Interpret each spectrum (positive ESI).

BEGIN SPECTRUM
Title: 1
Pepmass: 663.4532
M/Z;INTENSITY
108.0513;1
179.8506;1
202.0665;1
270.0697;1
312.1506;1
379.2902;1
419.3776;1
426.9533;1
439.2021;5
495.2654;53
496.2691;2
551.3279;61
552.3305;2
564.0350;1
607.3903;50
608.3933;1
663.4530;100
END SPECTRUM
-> [M+H]+ of C42H63O4P, probably Tris(2,4-di-tert-butylphenyl)phosphate, CC(C)(C)c1ccc(OP(=O)(Oc2ccc(C(C)(C)C)cc2C(C)(C)C)Oc2ccc(C(C)(C)C)cc2C(C)(C)C)c(C(C)(C)C)c1. Class: Organic phosphoric acids and derivatives. RT = 12.9 min CE 21.
Fragment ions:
  439.2021 = C26H32O4P+
  495.2654 = C30H40O4P+
  551.3279 = C34H48O4P+
  607.3903 = C38H56O4P+
  663.4530 = precursor
Structure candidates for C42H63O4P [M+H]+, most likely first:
  81% Tris(2,4-di-tert-butylphenyl)phosphate, CC(C)(C)c1ccc(OP(=O)(Oc2ccc(C(C)(C)C)cc2C(C)(C)C)Oc2ccc(C(C)(C)C)cc2C(C)(C)C)c(C(C)(C)C)c1
  19% something else

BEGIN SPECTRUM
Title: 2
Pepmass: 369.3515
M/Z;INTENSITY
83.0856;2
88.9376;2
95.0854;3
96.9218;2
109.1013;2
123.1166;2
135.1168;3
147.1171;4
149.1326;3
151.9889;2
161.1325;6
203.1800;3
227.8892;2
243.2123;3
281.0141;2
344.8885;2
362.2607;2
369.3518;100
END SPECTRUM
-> Tentative composition C27H45+. May be an in-source fragment. RT = 13.0 min CE 21.
Fragment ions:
  83.0856 = C6H11+
  95.0854 = C7H11+
  109.1013 = C8H13+
  123.1166 = C9H15+
  135.1168 = C10H15+
  147.1171 = C11H15+
  149.1326 = C11H17+
  161.1325 = C12H17+
  203.1800 = C15H23+
  369.3518 = precursor

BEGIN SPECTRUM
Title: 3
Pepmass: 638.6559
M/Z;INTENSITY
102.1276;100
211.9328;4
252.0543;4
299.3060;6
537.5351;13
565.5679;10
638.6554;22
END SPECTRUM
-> Ranked ion formulas (unconfirmed): C40H84N3O2+ 0.59. Assuming C40H84N3O2+: assigned ions: 565.5679 C36H73N2O2+, 537.5351 C34H69N2O2+, 299.3060 C18H39N2O+, 102.1276 C6H16N+. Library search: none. RT = 12.9 min CE 21.

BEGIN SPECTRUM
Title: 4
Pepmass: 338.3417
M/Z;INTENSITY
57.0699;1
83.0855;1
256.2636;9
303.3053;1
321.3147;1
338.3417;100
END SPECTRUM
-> Likely formula C22H43NO ([M+H]+, ion C22H44NO+). RT = 12.9 min CE 21.
Fragment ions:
  57.0699 = C4H9+
  83.0855 = C6H11+
  256.2636 = C16H34NO+
  303.3053 = C22H39+
  321.3147 = C22H41O+
  338.3417 = precursor
Structure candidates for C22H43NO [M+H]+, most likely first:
  11% N-cyclohexylhexadecanamide, CCCCCCCCCCCCCCCC(=O)NC1CCCCC1
  89% something else

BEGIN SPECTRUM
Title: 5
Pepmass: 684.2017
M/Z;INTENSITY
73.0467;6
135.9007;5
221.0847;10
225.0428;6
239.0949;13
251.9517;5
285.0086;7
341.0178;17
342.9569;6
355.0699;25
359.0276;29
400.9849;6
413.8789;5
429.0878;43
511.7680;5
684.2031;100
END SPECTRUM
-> Reads as siloxane background ion. RT = 12.9 min CE 21.

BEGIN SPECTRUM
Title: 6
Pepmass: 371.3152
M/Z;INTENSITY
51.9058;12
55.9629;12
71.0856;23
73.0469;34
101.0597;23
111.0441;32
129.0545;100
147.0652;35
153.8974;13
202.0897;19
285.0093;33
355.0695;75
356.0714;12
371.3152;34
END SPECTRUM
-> [M+H]+ of C22H42O4, probably Di(2-ethylhexyl) adipate, CCCCC(CC)COC(=O)CCCCC(=O)OCC(CC)CCCC. A better scan would help confirm this. RT = 12.9 min CE 21.
Fragment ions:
  71.0856 = C5H11+
  101.0597 = C5H9O2+
  111.0441 = C6H7O2+
  129.0545 = C6H9O3+
  147.0652 = C6H11O4+
  371.3152 = precursor
Structure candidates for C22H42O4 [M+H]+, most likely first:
  84% Di(2-ethylhexyl) adipate, CCCCC(CC)COC(=O)CCCCC(=O)OCC(CC)CCCC
  3% Dioctyl adipate, CCCCCCCCOC(=O)CCCCC(=O)OCCCCCCCC
  13% something else

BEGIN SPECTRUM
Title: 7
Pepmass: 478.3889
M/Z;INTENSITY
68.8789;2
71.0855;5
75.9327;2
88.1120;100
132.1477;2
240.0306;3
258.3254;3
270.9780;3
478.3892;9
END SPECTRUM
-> Tentative composition C29H52NO4+. Class: Steroids and steroid derivatives. RT = 12.9 min CE 21.
Fragment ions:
  71.0855 = C5H11+
  88.1120 = C5H14N+
  478.3892 = precursor

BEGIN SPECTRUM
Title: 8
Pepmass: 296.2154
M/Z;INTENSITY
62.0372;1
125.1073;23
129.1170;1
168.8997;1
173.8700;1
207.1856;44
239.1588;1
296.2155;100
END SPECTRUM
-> Tentative composition C16H30N3S+. RT = 12.9 min CE 21.
Fragment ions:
  125.1073 = C7H13N2+
  207.1856 = C13H23N2+
  296.2155 = precursor

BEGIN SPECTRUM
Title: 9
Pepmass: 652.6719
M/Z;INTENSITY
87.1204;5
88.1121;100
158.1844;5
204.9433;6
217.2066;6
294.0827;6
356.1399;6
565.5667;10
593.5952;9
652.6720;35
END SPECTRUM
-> Ranked ion formulas (unconfirmed): C41H86N3O2+ 0.21. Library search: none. RT = 12.9 min CE 21.

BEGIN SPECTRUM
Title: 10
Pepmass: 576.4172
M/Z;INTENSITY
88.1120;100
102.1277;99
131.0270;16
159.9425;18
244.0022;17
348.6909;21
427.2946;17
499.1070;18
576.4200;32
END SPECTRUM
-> No formula scored well. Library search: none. RT = 12.9 min CE 21.

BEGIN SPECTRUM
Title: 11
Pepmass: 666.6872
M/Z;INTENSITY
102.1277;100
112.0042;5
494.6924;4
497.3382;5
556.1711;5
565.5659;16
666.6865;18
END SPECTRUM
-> Ranked ion formulas (unconfirmed): C42H88N3O2+ 0.23. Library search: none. RT = 13.0 min CE 21.

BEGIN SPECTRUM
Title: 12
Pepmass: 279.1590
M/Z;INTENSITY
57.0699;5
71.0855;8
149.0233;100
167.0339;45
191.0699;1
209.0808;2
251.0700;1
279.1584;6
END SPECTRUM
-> Tentatively MEHP, CCCCC(CC)COC(=O)c1ccccc1C(=O)O (C16H22O4, [M+H]+). Class: Benzene and substituted derivatives. RT = 12.9 min CE 21.
Fragment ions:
  57.0699 = C4H9+
  71.0855 = C5H11+
  149.0233 = C8H5O3+
  167.0339 = C8H7O4+
  279.1584 = precursor
Structure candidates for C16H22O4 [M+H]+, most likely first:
  67% MEHP, CCCCC(CC)COC(=O)c1ccccc1C(=O)O
  4% Octyl hydrogen phthalate, CCCCCCCCOC(=O)c1ccccc1C(=O)O
  29% something else

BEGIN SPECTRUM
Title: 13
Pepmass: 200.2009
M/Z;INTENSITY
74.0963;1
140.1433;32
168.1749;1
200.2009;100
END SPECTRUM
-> Likely formula C12H25NO ([M+H]+, ion C12H26NO+). RT = 12.8 min CE 21.
Fragment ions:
  140.1433 = C9H18N+
  200.2009 = precursor

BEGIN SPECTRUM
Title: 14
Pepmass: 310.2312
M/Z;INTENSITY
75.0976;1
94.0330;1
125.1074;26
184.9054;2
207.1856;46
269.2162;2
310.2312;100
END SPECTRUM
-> Tentative composition C17H32N3S+. RT = 13.0 min CE 21.
Fragment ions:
  125.1074 = C7H13N2+
  207.1856 = C13H23N2+
  310.2312 = precursor

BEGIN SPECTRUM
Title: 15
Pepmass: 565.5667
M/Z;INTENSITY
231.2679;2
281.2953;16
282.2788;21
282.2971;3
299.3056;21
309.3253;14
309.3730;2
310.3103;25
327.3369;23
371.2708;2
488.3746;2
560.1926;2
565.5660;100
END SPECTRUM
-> Likely N-[2-(hexadecanoylamino)ethyl]octadecanamide, CCCCCCCCCCCCCCCCCC(=O)NCCNC(=O)CCCCCCCCCCCCCCC or a close isomer (C36H72N2O2, [M+H]+). RT = 12.9 min CE 21.
Fragment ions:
  281.2953 = C18H37N2+
  282.2788 = C18H36NO+
  299.3056 = C18H39N2O+
  310.3103 = C20H40NO+
  327.3369 = C20H43N2O+
  565.5660 = precursor
Structure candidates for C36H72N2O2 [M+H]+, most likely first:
  72% N-[2-(hexadecanoylamino)ethyl]octadecanamide, CCCCCCCCCCCCCCCCCC(=O)NCCNC(=O)CCCCCCCCCCCCCCC
  28% something else

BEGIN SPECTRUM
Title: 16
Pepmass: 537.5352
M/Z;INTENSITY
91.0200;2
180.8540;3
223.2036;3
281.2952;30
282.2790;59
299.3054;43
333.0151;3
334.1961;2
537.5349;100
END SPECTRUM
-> Likely N-[2-(hexadecanoylamino)ethyl]hexadecanamide, CCCCCCCCCCCCCCCC(=O)NCCNC(=O)CCCCCCCCCCCCCCC or a close isomer (C34H68N2O2, [M+H]+). RT = 13.0 min CE 21.
Fragment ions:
  281.2952 = C18H37N2+
  282.2790 = C18H36NO+
  299.3054 = C18H39N2O+
  537.5349 = precursor
Structure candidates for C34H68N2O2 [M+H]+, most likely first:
  72% N-[2-(hexadecanoylamino)ethyl]hexadecanamide, CCCCCCCCCCCCCCCC(=O)NCCNC(=O)CCCCCCCCCCCCCCC
  4% 2-hexyl-N-[2-(2-hexyldecanoylamino)ethyl]decanamide, CCCCCCCCC(CCCCCC)C(=O)NCCNC(=O)C(CCCCCC)CCCCCCCC
  24% something else

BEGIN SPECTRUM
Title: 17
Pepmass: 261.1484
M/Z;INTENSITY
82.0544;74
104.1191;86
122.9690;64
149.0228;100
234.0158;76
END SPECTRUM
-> Tentative composition C16H21O3+. RT = 12.9 min CE 21.

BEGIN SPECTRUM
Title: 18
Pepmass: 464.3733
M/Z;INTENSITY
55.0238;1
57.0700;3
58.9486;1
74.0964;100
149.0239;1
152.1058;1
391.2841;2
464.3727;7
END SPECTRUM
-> Tentative composition C28H50NO4+. RT = 13.0 min CE 21.
Fragment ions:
  74.0964 = C4H12N+
  464.3727 = precursor

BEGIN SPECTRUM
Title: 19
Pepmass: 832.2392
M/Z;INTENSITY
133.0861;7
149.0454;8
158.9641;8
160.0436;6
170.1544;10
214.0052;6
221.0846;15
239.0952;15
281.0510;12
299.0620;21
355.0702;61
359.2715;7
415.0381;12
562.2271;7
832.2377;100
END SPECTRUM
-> No formula scored well. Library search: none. RT = 12.9 min CE 21.

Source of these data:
Species: Homo sapiens; human cytomegalovirus
Mass spectrometer: Thermo Orbitrap Exploris 240
Material: cultured primary fibroblast cells
Method: positive mode, reversed phase C18
Strain: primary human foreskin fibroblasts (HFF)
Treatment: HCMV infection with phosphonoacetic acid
Time: 72 hours post infection
Dose: 100 ug/mL
Data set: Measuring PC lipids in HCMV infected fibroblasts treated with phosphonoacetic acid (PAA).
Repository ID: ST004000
